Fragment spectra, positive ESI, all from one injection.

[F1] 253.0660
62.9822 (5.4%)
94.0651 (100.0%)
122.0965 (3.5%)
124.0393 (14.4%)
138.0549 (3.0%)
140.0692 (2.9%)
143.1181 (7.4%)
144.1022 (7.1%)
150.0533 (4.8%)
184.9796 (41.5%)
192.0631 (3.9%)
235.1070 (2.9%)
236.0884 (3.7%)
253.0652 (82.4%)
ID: By mass alone: 124.0393 C6H6NO2+, 94.0651 C6H8N+. RT 19 s.

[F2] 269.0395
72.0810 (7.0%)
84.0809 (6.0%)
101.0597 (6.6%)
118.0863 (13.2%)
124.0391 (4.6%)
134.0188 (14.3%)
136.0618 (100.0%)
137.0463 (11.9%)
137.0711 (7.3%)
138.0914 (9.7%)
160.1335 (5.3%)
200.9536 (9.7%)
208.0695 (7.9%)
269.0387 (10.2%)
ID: Unassigned. RT 20 s.

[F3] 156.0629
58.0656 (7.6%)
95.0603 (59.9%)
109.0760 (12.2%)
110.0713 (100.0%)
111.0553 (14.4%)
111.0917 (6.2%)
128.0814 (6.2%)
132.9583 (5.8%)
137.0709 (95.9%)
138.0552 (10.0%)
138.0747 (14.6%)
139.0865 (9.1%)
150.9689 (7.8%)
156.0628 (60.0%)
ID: Ion formula C5H11NNaO3+; adduct and structure open. Another ion of the same compound would help confirm this. RT 20 s.

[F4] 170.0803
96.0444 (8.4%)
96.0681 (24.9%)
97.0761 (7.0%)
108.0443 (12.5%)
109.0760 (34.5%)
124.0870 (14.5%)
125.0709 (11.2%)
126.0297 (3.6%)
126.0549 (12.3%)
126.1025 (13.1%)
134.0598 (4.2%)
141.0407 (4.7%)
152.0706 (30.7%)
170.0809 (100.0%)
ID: Ion formula C8H12NO3+; adduct and structure open. RT 20 s.

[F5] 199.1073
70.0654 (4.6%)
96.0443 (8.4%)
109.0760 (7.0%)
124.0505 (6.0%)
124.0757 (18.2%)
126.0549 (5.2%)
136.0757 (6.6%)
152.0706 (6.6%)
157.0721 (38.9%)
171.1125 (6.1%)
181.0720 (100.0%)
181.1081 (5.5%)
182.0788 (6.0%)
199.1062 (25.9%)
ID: Best ion formula, uncertain: C9H15N2O3+. This scan alone may not settle the call. RT 20 s.

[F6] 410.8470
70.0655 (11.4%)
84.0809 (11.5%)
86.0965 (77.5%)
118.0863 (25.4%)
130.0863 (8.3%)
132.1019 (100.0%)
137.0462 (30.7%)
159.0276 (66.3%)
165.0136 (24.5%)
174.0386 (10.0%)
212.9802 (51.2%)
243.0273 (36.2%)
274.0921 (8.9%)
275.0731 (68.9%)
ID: Reads as inorganic or metal-containing ion. This scan alone may not settle the call. Estimated probability 0.78. RT 20 s.

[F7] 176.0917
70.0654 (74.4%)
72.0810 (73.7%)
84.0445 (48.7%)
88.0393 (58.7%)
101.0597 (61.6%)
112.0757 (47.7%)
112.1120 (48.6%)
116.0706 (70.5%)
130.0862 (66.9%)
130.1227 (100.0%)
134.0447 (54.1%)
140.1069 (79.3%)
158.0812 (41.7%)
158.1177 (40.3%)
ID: Ion C7H14NO4+, likely [M+H]+ of C7H13NO4; structure open. Estimated probability 0.98. RT 21 s.
Fragment ions: 158.0812 C7H12NO3+ (loss of H2O); 134.0447 C4H8NO4+ (loss of C3H6); 130.0862 C6H12NO2+ (loss of CH2O2); 116.0706 C5H10NO2+ (loss of C2H4O2); 112.0757 C6H10NO+ (loss of CH2O2 + H2O); 101.0597 C5H9O2+ (loss of C2H5NO2); 88.0393 C3H6NO2+ (loss of C4H8O2); 84.0445 C4H6NO+ (loss of C3H8O3); 72.0810 C4H10N+; 70.0654 C4H8N+

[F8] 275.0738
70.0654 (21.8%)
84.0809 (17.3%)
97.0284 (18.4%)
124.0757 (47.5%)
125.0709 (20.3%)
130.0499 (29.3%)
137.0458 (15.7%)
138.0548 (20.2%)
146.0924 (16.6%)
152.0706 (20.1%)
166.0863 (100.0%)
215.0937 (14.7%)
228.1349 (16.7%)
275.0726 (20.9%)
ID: By mass alone: 152.0706 C8H10NO2+, 130.0499 C5H8NO3+, 124.0757 C7H10NO+, 97.0284 C5H5O2+, 84.0809 C5H10N+, 70.0654 C4H8N+. Possible markers: 84.0809 (lysine or pipecolate immonium), 70.0654 (proline immonium). RT 21 s.

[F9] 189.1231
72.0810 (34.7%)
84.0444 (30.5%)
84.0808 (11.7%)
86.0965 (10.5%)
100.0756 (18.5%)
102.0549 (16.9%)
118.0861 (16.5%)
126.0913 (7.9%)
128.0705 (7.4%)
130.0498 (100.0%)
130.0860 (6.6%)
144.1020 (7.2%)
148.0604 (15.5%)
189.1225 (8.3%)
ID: Ion C8H17N2O3+, likely [M+H]+ of C8H16N2O3; structure open. Estimated probability 0.75. RT 22 s.
Fragment ions: 189.1225 C8H17N2O3+ (precursor); 144.1020 C7H14NO2+ (loss of CH3NO); 130.0860 C6H12NO2+ (loss of C2H5NO); 130.0498 C5H8NO3+ (loss of C3H9N); 128.0705 C6H10NO2+ (loss of C2H7NO); 126.0913 C7H12NO+ (loss of CH5NO2); 118.0861 C5H12NO2+ (loss of C3H5NO); 102.0549 C4H8NO2+ (loss of C4H9NO); 100.0756 C5H10NO+ (loss of C3H7NO2); 86.0965 C5H12N+; 84.0808 C5H10N+; 84.0444 C4H6NO+; 72.0810 C4H10N+

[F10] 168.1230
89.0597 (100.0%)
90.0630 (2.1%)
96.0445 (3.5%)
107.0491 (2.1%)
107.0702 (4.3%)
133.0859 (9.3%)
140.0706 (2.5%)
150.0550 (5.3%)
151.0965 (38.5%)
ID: Likely Triethylene glycol, OCCOCCOCCO (C6H14O4, [M+NH4]+). Class: Organooxygen compounds. Estimated probability 0.81. RT 23 s.
Candidates for C6H14O4 [M+NH4]+, with the chance of each: Triethylene glycol, OCCOCCOCCO: 81%; something else: 19%
Fragment ions: 151.0965 C6H15O4+ (loss of NH3); 107.0702 C4H11O3+ (piece *OCCOCCO); 89.0597 C4H9O2+ (piece *CCOCCO)

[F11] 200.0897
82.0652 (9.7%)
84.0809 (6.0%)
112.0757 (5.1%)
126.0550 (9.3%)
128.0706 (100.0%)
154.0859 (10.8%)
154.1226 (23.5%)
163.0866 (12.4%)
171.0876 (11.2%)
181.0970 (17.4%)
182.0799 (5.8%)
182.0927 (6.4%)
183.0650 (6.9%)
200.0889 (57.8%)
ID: By mass alone: 128.0706 C6H10NO2+, 126.0550 C6H8NO2+, 84.0809 C5H10N+. RT 24 s.

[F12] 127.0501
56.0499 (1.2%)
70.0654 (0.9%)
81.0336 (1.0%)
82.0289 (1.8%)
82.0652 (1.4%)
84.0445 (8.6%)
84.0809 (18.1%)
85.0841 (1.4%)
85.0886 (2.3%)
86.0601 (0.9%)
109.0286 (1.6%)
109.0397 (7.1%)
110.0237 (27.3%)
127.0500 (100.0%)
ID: Likely Thymine, Cc1cnc(O)nc1O (C5H6N2O2, [M+H]+). Estimated probability 0.85. RT 24 s.
Candidates for C5H6N2O2 [M+H]+, with the chance of each: Thymine, Cc1cnc(O)nc1O: 85%; something else: 15%
Fragment ions: 127.0500 C5H7N2O2+ (precursor); 110.0237 C5H4NO2+ (loss of NH3); 109.0397 C5H5N2O+ (loss of H2O); 84.0445 C4H6NO+ (loss of HNCO); 82.0289 C4H4NO+ (loss of CH3NO); 56.0499 C3H6N+ (loss of C2HNO2)

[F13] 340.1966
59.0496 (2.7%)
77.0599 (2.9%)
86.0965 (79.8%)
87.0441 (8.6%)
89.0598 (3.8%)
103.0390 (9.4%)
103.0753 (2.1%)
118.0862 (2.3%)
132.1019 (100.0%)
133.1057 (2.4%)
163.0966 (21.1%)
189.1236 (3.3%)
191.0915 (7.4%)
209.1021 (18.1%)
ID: Best ion formula, uncertain: C14H30NO8+. Estimated probability 0.66. RT 24 s.
Fragment ions: 209.1021 C8H17O6+; 191.0915 C8H15O5+; 163.0966 C7H15O4+; 132.1019 C6H14NO2+; 103.0390 C4H7O3+; 87.0441 C4H7O2+; 86.0965 C5H12N+

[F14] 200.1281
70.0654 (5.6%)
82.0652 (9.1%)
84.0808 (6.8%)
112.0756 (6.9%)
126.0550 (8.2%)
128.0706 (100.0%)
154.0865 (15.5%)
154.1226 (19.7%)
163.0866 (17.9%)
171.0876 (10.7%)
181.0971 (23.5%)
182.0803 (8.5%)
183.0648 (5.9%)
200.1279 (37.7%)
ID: Ion C10H18NO3+, likely [M+H]+ of C10H17NO3; structure open. Estimated probability 0.76. RT 25 s.
Fragment ions: 200.1279 C10H18NO3+ (precursor); 154.1226 C9H16NO+ (loss of CH2O2); 154.0865 C8H12NO2+ (loss of C2H6O); 128.0706 C6H10NO2+ (loss of C4H8O); 126.0550 C6H8NO2+ (loss of C4H10O); 112.0756 C6H10NO+ (loss of C4H8O2); 84.0808 C5H10N+; 82.0652 C5H8N+; 70.0654 C4H8N+

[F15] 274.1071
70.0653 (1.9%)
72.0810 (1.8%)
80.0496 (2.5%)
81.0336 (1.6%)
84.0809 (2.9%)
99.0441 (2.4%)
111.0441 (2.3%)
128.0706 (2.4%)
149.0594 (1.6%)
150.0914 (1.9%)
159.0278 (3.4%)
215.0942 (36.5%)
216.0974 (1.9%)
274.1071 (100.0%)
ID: Tentative formulas, best first: C15H16NO4+, score 0.80. If right, neutral C15H15NO4, [M+H]+. Assuming C15H16NO4+: fragment formulas: 150.0914 C9H12NO+, 149.0594 C9H9O2+, 128.0706 C6H10NO2+, 111.0441 C6H7O2+, 99.0441 C5H7O2+, 84.0809 C5H10N+, 81.0336 C5H5O+, 80.0496 C5H6N+, 72.0810 C4H10N+, 70.0653 C4H8N+. RT 25 s.

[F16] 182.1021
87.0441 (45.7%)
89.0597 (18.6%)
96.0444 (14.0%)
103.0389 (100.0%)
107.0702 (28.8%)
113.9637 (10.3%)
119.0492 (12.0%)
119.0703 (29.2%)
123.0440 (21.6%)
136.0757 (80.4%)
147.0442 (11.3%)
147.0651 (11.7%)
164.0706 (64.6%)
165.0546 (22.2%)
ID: Ion C6H16NO5+, likely [M+NH4]+ of C6H12O5; structure open. Estimated probability 0.90. RT 26 s.
Fragment ions: 147.0651 C6H11O4+ (loss of H2O + NH3); 119.0703 C5H11O3+ (loss of CH5NO2); 107.0702 C4H11O3+ (loss of C2H5NO2); 103.0389 C4H7O3+ (loss of C2H9NO2); 89.0597 C4H9O2+ (loss of C2H7NO3); 87.0441 C4H7O2+ (loss of C2H9NO3)

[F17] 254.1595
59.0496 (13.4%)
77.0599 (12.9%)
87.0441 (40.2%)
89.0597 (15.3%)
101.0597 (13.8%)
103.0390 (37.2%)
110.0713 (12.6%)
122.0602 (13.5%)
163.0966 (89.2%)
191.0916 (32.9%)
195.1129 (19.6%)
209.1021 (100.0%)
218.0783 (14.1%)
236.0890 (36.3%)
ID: Ion C10H24NO6+, likely [M+NH4]+ of C10H20O6; structure open. Estimated probability 0.74. RT 26 s.
Fragment ions: 209.1021 C8H17O6+ (loss of C2H7N); 191.0916 C8H15O5+ (loss of C2H9NO); 163.0966 C7H15O4+ (loss of C3H9NO2); 103.0390 C4H7O3+; 101.0597 C5H9O2+; 89.0597 C4H9O2+; 87.0441 C4H7O2+; 77.0599 C3H9O2+; 59.0496 C3H7O+

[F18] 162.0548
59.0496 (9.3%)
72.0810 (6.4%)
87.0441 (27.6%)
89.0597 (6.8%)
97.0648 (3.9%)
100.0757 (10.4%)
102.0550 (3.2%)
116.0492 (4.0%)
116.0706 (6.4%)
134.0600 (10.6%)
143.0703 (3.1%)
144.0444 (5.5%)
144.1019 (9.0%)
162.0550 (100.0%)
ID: Ion C9H8NO2+, likely [M+H]+ of C9H7NO2; structure open. RT 27 s.

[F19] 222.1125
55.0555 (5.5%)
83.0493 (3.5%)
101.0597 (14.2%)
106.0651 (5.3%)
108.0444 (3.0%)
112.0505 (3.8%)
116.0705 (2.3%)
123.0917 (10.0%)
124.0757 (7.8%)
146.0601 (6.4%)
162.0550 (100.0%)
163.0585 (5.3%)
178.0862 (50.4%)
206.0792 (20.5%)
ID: Ion C12H16NO3+, likely [M+H]+ of C12H15NO3; structure open. Estimated probability 0.79. RT 27 s.
Fragment ions: 178.0862 C10H12NO2+ (loss of C2H4O); 162.0550 C9H8NO2+ (loss of C3H8O); 146.0601 C9H8NO+ (loss of C3H8O2); 124.0757 C7H10NO+ (loss of C5H6O2); 106.0651 C7H8N+; 101.0597 C5H9O2+

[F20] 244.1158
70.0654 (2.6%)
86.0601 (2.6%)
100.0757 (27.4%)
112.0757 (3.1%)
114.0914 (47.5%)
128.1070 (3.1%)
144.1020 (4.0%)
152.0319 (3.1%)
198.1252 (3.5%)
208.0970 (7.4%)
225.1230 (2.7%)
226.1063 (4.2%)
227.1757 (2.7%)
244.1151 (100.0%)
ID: By mass alone: 144.1020 C7H14NO2+, 128.1070 C7H14NO+, 114.0914 C6H12NO+, 100.0757 C5H10NO+, 86.0601 C4H8NO+, 70.0654 C4H8N+. RT 28 s.

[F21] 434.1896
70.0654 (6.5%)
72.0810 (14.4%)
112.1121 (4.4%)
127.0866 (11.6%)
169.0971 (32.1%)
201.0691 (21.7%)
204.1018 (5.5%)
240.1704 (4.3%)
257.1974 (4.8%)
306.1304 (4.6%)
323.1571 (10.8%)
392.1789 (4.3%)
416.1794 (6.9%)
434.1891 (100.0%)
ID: Ion C17H32N5O4S2+, likely [M+H]+ of C17H31N5O4S2; structure open. Estimated probability 0.86. RT 28 s.
Fragment ions: 434.1891 C17H32N5O4S2+ (precursor); 416.1794 C17H30N5O3S2+ (loss of H2O); 392.1789 C15H30N5O3S2+ (loss of C2H2O); 323.1571 C12H27N4O2S2+; 306.1304 C12H24N3O2S2+; 257.1974 C12H25N4O2+; 240.1704 C12H22N3O2+; 204.1018 C12H14NO2+; 169.0971 C8H13N2O2+; 127.0866 C6H11N2O+; 112.1121 C7H14N+; 72.0810 C4H10N+; 70.0654 C4H8N+

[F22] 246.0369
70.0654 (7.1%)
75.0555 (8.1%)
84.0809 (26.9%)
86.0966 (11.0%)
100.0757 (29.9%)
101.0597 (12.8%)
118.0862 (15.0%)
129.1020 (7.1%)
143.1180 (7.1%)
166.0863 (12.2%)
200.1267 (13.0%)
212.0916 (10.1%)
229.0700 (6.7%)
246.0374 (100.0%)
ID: Ion formula C10H9NNaO5+; adduct and structure open. Another ion of the same compound would help confirm this. RT 29 s.

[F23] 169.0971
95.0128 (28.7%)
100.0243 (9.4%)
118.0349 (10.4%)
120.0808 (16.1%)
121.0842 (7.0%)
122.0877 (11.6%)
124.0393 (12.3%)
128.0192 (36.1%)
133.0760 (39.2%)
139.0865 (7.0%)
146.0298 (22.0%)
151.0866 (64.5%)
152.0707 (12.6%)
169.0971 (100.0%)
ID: Ion C8H13N2O2+, likely [M+H]+ of C8H12N2O2; structure open. Estimated probability 0.82. RT 29 s.
Candidates for C8H12N2O2 [M+H]+, with the chance of each: 2-[3-(2-hydroxyethyl)pyrazin-2-yl]ethanol, OCCc1nccnc1CCO: 13%; 2-[5-(2-hydroxyethyl)pyrazin-2-yl]ethanol, OCCc1cnc(CCO)cn1: 9%; something else: 78%
Fragment ions: 169.0971 C8H13N2O2+ (precursor); 152.0707 C8H10NO2+ (loss of NH3); 151.0866 C8H11N2O+ (loss of H2O); 139.0865 C7H11N2O+ (loss of CH2O); 124.0393 C6H6NO2+ (loss of C2H7N); 95.0128 C5H3O2+ (loss of C3H10N2)

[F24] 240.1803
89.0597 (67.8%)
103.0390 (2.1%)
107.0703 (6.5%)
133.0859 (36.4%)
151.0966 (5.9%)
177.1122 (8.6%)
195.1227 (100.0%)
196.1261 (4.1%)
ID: Likely 3,6,9,12-Tetraoxatetradecan-1-ol, CCOCCOCCOCCOCCO (C10H22O5, [M+NH4]+). Estimated probability 0.73. RT 29 s.
Candidates for C10H22O5 [M+NH4]+, with the chance of each: 3,6,9,12-Tetraoxatetradecan-1-ol, CCOCCOCCOCCOCCO: 73%; something else: 27%
Fragment ions: 195.1227 C8H19O5+ (loss of C2H7N); 177.1122 C8H17O4+ (loss of C2H9NO); 151.0966 C6H15O4+ (piece *OCCOCCOCCO); 107.0703 C4H11O3+ (piece *OCCOCCO); 89.0597 C4H9O2+

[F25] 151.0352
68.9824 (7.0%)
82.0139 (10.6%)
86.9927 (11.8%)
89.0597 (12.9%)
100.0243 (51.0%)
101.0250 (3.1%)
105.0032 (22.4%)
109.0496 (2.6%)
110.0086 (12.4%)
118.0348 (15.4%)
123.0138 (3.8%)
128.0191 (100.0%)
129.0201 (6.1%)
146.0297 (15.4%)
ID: Probably not a sample metabolite as such: magnesium adduct ion, MgC5H7N2O2+. Estimated probability 0.79. RT 29 s.

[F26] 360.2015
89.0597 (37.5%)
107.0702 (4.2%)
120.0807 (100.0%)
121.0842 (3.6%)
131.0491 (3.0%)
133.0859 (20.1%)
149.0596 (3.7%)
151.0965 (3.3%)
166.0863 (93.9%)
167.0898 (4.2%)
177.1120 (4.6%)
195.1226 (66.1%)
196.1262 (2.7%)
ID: Tentative formulas, best first: C17H30NO7+, score 0.86. Assuming C17H30NO7+: assigned ions: 195.1226 C8H19O5+, 177.1120 C8H17O4+, 166.0863 C9H12NO2+, 107.0702 C4H11O3+, 89.0597 C4H9O2+. RT 30 s.

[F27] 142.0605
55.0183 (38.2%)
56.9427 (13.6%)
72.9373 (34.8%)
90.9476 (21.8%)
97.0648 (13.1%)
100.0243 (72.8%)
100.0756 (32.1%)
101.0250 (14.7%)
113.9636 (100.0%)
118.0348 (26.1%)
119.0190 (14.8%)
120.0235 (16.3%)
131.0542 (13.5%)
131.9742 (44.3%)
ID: By mass alone: 97.0648 C6H9O+, 55.0183 C3H3O+. RT 31 s.

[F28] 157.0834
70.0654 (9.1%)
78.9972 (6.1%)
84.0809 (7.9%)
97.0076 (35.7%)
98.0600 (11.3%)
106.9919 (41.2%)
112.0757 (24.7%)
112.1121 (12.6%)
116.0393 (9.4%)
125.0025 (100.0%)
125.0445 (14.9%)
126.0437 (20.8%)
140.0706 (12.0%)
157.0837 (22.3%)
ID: Best ion formula, uncertain: C6H14NaO3+. This scan alone may not settle the call. Much of the strong signal is not assigned to this ion. RT 32 s.

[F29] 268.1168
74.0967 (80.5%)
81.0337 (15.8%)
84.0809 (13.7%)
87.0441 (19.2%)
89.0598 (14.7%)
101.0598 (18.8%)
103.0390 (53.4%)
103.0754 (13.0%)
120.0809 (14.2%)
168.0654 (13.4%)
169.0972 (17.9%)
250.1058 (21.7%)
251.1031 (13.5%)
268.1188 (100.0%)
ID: Best ion formula, uncertain: C13H18NO5+. This scan alone may not settle the call. Estimated probability 0.74. RT 32 s.
Fragment ions: 268.1188 C13H18NO5+ (precursor); 168.0654 C8H10NO3+; 120.0809 C8H10N+; 103.0754 C5H11O2+; 103.0390 C4H7O3+; 101.0598 C5H9O2+; 89.0598 C4H9O2+; 87.0441 C4H7O2+; 84.0809 C5H10N+; 81.0337 C5H5O+; 74.0967 C4H12N+

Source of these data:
Source: Homo sapiens
Instrument: Q Exactive
Study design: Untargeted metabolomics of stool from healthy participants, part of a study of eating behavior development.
Sample metadata: material: stool; method: C18 RP-UHPLC, Q Exactive, positive mode; extract: ethanol-water (9:1); clinical group: healthy
Project: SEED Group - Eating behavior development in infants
